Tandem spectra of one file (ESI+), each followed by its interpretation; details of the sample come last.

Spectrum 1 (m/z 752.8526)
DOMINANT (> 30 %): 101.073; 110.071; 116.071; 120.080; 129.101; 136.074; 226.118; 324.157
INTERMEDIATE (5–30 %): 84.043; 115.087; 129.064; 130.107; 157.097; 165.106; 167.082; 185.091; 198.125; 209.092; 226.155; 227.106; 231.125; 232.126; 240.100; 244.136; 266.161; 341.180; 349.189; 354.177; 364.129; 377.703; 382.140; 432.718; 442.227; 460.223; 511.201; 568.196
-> Fragments with one fitting formula: 116.071 C5H10NO2+, 115.087 C5H11N2O+, 101.073 C4H9N2O+. No confident formula. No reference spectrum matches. Observed at 3.0 min.

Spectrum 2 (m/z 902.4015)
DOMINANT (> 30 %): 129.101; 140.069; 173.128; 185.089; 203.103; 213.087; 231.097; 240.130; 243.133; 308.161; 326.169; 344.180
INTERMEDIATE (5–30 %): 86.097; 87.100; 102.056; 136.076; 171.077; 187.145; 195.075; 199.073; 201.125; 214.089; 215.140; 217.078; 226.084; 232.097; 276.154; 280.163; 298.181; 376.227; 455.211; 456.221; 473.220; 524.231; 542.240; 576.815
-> Fragments with one fitting formula: 102.056 C4H8NO2+, 86.097 C5H12N+. Often a marker: 86.097 (leucine or isoleucine immonium); isomers are possible. No confident formula. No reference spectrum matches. Observed at 3.2 min.

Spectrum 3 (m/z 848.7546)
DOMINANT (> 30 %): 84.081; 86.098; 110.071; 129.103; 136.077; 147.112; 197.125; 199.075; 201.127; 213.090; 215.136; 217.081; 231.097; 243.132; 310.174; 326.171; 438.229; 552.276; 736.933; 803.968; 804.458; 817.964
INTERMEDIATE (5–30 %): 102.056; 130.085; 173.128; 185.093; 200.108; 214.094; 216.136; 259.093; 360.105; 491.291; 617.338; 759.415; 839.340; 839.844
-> Fragments with one fitting formula: 147.112 C6H15N2O2+, 102.056 C4H8NO2+, 86.098 C5H12N+, 84.081 C5H10N+. Often a marker: 86.098 (leucine or isoleucine immonium), 84.081 (lysine or pipecolate immonium); isomers are possible. No confident formula. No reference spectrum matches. Observed at 3.2 min.

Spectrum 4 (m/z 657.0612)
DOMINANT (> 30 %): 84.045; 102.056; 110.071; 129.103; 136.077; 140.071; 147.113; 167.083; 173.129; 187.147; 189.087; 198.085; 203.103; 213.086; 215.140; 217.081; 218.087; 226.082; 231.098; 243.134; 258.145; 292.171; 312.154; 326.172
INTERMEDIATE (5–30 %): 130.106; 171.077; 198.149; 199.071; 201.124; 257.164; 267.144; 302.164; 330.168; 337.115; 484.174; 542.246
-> Fragments with one fitting formula: 102.056 C4H8NO2+, 84.045 C4H6NO+. Often a marker: 84.045 (glutamate or glutamine fragment); isomers are possible. No confident formula. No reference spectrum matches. Observed at 3.3 min.

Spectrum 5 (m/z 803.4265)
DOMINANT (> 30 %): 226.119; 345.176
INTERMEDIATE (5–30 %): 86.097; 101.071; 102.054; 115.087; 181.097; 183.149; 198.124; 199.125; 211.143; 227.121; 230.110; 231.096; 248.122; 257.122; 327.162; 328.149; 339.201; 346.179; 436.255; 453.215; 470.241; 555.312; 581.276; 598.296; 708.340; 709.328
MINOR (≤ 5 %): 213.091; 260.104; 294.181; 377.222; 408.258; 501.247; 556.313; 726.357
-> Fragments with one fitting formula: 115.087 C5H11N2O+, 102.054 C4H8NO2+, 101.071 C4H9N2O+, 86.097 C5H12N+. No confident formula. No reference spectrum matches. Observed at 3.5 min.

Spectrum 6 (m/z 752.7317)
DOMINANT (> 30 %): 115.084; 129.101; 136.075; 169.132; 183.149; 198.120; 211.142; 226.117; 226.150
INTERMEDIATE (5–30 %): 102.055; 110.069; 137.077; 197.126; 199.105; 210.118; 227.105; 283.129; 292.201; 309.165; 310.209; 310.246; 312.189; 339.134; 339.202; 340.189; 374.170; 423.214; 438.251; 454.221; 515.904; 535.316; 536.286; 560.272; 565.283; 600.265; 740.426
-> Fragments with one fitting formula: 102.055 C4H8NO2+. No confident formula. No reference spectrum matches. Observed at 3.6 min.

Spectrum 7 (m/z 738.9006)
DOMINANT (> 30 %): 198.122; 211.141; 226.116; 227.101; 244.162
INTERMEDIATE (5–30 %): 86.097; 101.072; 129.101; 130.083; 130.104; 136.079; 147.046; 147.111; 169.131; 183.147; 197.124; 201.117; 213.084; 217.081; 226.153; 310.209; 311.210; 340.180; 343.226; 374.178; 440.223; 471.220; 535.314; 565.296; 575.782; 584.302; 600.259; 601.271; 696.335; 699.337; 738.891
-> Fragments with one fitting formula: 101.072 C4H9N2O+, 86.097 C5H12N+. No confident formula. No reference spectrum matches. Observed at 3.7 min.

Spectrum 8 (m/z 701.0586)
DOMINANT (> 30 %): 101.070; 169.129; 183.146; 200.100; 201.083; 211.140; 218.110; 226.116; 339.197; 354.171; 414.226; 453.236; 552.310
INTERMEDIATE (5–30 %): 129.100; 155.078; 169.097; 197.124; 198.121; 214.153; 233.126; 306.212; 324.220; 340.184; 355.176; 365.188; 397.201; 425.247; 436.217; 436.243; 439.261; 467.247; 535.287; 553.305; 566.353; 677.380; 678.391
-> Fragments with one fitting formula: 101.070 C4H9N2O+. No confident formula. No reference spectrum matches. Observed at 3.7 min.

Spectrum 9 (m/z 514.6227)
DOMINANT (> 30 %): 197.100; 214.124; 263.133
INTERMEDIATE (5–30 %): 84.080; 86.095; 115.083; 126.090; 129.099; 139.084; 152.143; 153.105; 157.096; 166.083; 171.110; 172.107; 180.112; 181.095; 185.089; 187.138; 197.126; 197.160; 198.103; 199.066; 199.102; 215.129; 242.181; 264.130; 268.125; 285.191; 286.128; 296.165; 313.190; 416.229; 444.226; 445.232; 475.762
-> Fragments with one fitting formula: 86.095 C5H12N+, 84.080 C5H10N+. No confident formula. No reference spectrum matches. Observed at 3.8 min.

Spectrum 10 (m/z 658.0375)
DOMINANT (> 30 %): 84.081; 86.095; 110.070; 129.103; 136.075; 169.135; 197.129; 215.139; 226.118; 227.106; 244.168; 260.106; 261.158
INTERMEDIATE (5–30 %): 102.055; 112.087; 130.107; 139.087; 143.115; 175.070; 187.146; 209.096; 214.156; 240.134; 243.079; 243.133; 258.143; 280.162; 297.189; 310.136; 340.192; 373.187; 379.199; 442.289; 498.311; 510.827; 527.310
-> Fragments with one fitting formula: 102.055 C4H8NO2+, 84.081 C5H10N+. Often a marker: 84.081 (lysine or pipecolate immonium); isomers are possible. No confident formula. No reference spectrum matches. Observed at 4.0 min.

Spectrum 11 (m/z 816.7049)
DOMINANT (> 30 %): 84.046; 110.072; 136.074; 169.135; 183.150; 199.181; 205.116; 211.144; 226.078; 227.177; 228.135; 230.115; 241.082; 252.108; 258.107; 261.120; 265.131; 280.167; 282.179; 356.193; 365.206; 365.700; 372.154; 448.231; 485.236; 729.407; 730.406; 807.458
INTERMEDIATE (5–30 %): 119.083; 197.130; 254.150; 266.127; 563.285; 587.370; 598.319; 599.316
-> Fragments with one fitting formula: 84.046 C4H6NO+. Often a marker: 84.046 (glutamate or glutamine fragment); isomers are possible. No confident formula. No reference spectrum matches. Observed at 4.1 min.

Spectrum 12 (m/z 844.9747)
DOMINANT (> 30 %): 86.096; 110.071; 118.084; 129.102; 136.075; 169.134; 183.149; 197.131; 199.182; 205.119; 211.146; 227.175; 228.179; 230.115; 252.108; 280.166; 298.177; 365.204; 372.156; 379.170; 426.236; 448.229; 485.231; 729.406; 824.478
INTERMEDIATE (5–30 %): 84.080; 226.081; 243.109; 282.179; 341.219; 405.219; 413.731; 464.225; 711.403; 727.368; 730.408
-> Fragments with one fitting formula: 86.096 C5H12N+, 84.080 C5H10N+. Often a marker: 86.096 (leucine or isoleucine immonium), 84.080 (lysine or pipecolate immonium); isomers are possible. No confident formula. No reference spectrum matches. Observed at 4.2 min.

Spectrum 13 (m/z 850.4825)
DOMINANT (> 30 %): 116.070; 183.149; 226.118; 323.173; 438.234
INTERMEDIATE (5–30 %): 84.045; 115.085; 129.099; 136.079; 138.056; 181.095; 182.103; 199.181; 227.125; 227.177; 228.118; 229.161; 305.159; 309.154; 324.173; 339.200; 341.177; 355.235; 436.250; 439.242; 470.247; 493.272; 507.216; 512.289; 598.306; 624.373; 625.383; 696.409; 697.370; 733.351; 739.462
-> Fragments with one fitting formula: 116.070 C5H10NO2+, 115.085 C5H11N2O+, 84.045 C4H6NO+. Often a marker: 84.045 (glutamate or glutamine fragment); isomers are possible. No confident formula. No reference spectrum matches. Observed at 4.3 min.

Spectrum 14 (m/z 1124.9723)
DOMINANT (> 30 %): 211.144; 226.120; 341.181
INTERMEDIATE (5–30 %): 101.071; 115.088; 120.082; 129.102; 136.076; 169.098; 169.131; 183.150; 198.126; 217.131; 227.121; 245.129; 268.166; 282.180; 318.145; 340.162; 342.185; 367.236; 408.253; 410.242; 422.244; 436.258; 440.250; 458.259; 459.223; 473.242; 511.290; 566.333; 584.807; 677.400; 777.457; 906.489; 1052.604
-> Fragments with one fitting formula: 120.082 C8H10N+, 115.088 C5H11N2O+, 101.071 C4H9N2O+. Often a marker: 120.082 (phenylalanine immonium); isomers are possible. No confident formula. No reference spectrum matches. Observed at 4.6 min.

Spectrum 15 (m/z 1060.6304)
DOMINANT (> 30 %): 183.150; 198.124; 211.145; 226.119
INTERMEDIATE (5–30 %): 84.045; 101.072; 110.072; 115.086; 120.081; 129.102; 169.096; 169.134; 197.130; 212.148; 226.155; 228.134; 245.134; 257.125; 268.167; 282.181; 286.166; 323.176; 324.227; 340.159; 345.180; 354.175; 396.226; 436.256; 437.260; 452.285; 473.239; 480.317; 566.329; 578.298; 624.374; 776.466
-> Fragments with one fitting formula: 120.081 C8H10N+, 115.086 C5H11N2O+, 101.072 C4H9N2O+. No confident formula. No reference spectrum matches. Observed at 4.9 min.

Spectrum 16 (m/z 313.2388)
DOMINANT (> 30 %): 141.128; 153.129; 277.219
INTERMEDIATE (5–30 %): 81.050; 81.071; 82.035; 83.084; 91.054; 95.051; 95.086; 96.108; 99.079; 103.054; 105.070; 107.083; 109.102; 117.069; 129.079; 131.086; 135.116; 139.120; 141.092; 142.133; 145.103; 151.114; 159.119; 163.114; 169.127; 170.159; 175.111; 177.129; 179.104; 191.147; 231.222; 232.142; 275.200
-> Best ion formula, uncertain: C18H33O4+. (p = 0.75). Observed at 5.1 min.
Peaks:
  81.071 C6H9+
  83.084 C6H11+
  91.054 C7H7+
  95.051 C6H7O+
  95.086 C7H11+
  99.079 C6H11O+
  103.054 C8H7+
  105.070 C8H9+
  109.102 C8H13+
  117.069 C9H9+
  131.086 C10H11+
  135.116 C10H15+
  141.092 C8H13O2+
  141.128 C9H17O+
  145.103 C11H13+
  151.114 C10H15O+
  153.129 C10H17O+
  159.119 C12H15+
  163.114 C11H15O+
  277.219 C18H29O2+ (loss of 2 H2O)

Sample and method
Organism: Homo sapiens
MS platform: maXis
Sample metadata: material: breast milk; method: RPLC positive mode, maXis impact HD
Study: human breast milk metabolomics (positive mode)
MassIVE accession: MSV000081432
